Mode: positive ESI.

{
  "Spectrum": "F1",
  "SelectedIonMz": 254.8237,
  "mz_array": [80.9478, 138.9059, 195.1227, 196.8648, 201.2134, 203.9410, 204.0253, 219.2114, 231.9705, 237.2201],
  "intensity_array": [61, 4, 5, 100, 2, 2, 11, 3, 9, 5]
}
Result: Reads as inorganic or metal-containing ion. Retention 81 s.

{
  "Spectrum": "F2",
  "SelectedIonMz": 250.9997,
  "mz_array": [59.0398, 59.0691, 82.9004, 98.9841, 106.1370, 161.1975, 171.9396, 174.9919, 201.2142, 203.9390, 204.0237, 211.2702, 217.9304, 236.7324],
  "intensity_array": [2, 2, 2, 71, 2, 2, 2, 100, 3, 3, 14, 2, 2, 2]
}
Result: [M+H]+ of C6H13Cl2O4P; best candidate, uncertain: Bis-(1-chloro-2-propyl) phosphate, CC(CCl)OP(=O)(O)OC(C)CCl. This scan alone may not settle the call. Retention 92 s.
Candidates for C6H13Cl2O4P [M+H]+, with the chance of each: Bis-(1-chloro-2-propyl) phosphate, CC(CCl)OP(=O)(O)OC(C)CCl: 65% | something else: 35%

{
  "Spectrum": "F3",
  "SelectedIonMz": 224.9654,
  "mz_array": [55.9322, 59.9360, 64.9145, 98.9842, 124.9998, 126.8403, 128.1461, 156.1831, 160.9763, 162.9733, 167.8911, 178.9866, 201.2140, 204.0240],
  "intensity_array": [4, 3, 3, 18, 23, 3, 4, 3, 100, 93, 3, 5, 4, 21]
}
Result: Reads as inorganic or metal-containing ion. Retention 57 s.

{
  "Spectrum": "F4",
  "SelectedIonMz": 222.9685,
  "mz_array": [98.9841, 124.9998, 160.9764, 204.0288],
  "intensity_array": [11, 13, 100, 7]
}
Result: Ion formula probably C4H10Cl2O4P+. Possibly formed in the source. Retention 216 s.

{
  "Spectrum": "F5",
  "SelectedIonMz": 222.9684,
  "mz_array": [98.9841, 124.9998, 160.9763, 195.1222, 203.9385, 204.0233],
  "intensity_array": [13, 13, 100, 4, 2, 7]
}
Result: Ion formula probably C4H10Cl2O4P+. Class: Organic phosphoric acids and derivatives. Possibly formed in the source. Retention 3 s.

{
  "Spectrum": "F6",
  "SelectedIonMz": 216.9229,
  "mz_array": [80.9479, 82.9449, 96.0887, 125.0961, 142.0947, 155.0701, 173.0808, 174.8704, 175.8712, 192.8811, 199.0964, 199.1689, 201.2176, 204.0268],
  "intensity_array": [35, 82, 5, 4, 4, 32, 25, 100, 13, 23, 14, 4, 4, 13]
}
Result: Reads as inorganic or metal-containing ion. Retention 69 s.

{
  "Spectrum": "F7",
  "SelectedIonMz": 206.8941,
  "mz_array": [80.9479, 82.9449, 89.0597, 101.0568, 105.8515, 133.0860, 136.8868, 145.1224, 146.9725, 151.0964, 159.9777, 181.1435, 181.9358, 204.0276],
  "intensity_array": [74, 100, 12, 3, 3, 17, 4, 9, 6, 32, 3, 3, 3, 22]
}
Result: Ion formula probably C4H3Cl4O+. This scan alone may not settle the call. Some main peaks are unassigned, so the spectrum may be mixed. Retention 70 s.

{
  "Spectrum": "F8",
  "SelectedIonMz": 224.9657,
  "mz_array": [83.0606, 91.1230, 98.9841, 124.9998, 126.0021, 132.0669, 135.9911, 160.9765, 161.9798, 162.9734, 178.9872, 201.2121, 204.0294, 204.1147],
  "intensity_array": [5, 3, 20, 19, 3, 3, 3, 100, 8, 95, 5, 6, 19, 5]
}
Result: Reads as inorganic or metal-containing ion. Retention 223 s.

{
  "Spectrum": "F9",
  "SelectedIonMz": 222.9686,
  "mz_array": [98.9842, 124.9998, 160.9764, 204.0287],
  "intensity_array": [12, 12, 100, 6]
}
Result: Ion formula probably C4H10Cl2O4P+. Possibly formed in the source. Retention 127 s.

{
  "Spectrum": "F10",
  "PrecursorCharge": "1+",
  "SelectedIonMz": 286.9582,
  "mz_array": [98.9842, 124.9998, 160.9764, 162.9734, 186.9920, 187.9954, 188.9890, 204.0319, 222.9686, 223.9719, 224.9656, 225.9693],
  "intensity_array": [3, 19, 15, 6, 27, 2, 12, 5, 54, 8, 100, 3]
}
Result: Ion formula probably C6H13Cl3O4P+. The selected precursor is its M+2 isotope peak. Retention 175 s.

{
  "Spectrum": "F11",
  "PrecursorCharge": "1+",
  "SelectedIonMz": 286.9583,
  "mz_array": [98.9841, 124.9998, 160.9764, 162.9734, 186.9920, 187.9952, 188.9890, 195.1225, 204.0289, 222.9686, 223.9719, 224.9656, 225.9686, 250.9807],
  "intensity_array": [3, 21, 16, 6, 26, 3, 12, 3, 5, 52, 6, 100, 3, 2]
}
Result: Ion formula probably C6H13Cl3O4P+. The selected precursor is its M+2 isotope peak. Retention 280 s.

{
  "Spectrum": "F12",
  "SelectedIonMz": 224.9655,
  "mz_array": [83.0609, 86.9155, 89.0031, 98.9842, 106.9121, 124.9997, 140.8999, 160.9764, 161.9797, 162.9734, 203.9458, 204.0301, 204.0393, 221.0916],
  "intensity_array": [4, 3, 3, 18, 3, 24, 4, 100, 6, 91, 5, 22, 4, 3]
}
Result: Reads as inorganic or metal-containing ion. Retention 287 s.

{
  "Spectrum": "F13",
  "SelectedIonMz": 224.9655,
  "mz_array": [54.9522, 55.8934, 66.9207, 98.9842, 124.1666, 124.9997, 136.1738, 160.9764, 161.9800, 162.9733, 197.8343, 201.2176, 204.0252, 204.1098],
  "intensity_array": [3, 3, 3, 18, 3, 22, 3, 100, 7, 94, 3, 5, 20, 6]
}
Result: Reads as inorganic or metal-containing ion. Retention 260 s.

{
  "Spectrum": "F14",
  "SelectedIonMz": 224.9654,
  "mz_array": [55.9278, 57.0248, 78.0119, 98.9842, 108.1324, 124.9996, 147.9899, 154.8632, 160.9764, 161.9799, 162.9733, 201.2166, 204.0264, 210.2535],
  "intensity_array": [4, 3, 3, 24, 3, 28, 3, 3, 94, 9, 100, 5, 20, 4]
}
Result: Reads as inorganic or metal-containing ion. Retention 181 s.

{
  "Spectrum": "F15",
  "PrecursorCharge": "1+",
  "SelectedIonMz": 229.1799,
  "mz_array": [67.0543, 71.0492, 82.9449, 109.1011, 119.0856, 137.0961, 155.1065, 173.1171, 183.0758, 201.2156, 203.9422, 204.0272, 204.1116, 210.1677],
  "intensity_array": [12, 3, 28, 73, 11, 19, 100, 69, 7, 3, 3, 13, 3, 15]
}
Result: C13H25O3+; most likely C13H24O3 as [M+H]+. No structure assigned. Retention 84 s.
Fragment ions: 173.1171: C9H17O3+ loss of C4H8 | 155.1065: C9H15O2+ loss of C4H10O | 119.0856: C9H11+ | 109.1011: C8H13+ | 67.0543: C5H7+

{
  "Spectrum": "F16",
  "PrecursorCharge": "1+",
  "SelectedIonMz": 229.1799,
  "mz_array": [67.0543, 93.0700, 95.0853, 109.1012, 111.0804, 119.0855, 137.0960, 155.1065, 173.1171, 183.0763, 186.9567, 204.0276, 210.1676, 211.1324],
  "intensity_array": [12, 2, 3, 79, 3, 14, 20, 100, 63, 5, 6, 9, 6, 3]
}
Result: C13H25O3+; most likely C13H24O3 as [M+H]+. No structure assigned. Retention 188 s.
Fragment ions: 173.1171: C9H17O3+ loss of C4H8 | 155.1065: C9H15O2+ loss of C4H10O | 119.0855: C9H11+ | 109.1012: C8H13+ | 67.0543: C5H7+

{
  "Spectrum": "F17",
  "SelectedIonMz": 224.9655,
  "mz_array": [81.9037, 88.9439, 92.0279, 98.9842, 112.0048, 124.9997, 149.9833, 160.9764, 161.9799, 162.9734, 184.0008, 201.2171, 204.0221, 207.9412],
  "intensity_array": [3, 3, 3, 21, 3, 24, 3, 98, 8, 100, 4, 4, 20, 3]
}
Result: Reads as inorganic or metal-containing ion. Retention 5 s.

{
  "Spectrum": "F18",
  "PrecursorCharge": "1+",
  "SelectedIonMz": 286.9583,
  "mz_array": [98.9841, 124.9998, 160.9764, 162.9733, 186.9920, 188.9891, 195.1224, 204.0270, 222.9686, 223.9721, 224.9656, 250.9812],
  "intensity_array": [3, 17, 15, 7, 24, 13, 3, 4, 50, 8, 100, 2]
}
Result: Ion formula probably C6H13Cl3O4P+. The selected precursor is its M+2 isotope peak. Retention 217 s.

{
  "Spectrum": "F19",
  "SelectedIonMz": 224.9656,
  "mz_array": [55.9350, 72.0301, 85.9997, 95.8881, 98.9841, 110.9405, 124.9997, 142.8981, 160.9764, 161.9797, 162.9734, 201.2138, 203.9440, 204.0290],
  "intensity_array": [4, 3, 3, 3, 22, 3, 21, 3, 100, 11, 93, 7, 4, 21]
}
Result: Reads as inorganic or metal-containing ion. Retention 119 s.

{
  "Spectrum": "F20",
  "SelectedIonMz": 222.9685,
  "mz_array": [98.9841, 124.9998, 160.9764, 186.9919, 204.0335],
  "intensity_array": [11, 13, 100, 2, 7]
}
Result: Ion formula probably C4H10Cl2O4P+. Class: Organic phosphoric acids and derivatives. Possibly formed in the source. Retention 159 s.

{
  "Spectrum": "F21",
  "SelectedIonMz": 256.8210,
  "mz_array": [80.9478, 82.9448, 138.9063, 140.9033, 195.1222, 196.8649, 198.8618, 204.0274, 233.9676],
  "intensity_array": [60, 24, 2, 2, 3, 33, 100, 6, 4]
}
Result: Reads as inorganic or metal-containing ion. Retention 73 s.

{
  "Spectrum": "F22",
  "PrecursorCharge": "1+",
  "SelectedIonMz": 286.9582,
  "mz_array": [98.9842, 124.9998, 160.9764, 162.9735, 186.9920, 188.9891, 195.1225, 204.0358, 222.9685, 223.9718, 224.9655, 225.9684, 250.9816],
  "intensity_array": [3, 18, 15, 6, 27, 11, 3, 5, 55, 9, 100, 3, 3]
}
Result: Ion formula probably C6H13Cl3O4P+. The selected precursor is its M+2 isotope peak. Retention 139 s.

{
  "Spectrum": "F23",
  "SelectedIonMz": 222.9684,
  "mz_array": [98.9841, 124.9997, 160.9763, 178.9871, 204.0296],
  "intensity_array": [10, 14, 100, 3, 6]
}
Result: Ion formula probably C4H10Cl2O4P+. Class: Organic phosphoric acids and derivatives. Possibly formed in the source. Retention 106 s.

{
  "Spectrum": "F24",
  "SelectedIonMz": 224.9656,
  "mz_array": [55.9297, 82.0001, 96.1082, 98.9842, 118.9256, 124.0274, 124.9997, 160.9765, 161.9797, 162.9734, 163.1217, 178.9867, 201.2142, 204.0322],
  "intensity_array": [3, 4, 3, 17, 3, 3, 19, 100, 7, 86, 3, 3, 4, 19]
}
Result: Reads as inorganic or metal-containing ion. Retention 145 s.

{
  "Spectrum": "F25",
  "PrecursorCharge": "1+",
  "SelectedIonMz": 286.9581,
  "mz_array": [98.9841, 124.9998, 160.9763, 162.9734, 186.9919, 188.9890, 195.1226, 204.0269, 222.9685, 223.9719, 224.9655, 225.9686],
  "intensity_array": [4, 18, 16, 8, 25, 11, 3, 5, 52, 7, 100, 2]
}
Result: Ion formula probably C6H13Cl3O4P+. The selected precursor is its M+2 isotope peak. Retention 107 s.

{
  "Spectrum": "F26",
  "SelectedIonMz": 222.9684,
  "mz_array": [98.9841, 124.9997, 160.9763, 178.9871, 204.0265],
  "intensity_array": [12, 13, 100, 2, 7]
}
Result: Ion formula probably C4H10Cl2O4P+. Class: Organic phosphoric acids and derivatives. Possibly formed in the source. Retention 237 s.

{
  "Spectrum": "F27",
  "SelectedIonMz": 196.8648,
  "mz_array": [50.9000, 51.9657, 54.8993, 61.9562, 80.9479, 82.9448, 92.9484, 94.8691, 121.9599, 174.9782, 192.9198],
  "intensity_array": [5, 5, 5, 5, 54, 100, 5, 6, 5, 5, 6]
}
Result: Reads as inorganic or metal-containing ion. Retention 82 s.

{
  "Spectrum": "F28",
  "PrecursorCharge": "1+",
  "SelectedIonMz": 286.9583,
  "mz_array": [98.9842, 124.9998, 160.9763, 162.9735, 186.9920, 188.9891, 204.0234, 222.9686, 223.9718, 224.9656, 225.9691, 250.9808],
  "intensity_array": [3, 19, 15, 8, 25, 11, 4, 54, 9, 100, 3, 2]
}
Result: The ion is C6H13Cl3O4P+. The selected precursor is its M+2 isotope peak. Retention 30 s.

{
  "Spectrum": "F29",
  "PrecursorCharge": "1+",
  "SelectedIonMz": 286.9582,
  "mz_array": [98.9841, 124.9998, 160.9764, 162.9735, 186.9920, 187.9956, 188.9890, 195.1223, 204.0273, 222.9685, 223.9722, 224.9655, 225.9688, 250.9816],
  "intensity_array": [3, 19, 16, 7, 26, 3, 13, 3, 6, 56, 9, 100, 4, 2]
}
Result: Reads as inorganic or metal-containing ion. Retention 63 s.

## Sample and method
Listed for the study as a whole: microalgae, Cladophora, Ascophyllum nodosum, Saccorhiza polyschides
Instrument: LTQ Orbitrap
Run details: material: microalgal culture extract; extract: ethyl acetate; strain: CCAP 66-4
Study: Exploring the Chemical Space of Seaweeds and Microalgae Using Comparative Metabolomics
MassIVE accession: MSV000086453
